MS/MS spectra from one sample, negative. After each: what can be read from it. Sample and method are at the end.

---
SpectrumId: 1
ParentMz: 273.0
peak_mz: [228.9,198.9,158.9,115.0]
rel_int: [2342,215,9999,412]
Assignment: Reads as inorganic or metal-containing ion.

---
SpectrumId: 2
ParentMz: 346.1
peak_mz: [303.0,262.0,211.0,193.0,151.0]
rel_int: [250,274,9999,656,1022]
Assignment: Reads as inorganic or metal-containing ion.

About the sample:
Acquired on: LTQ-FT
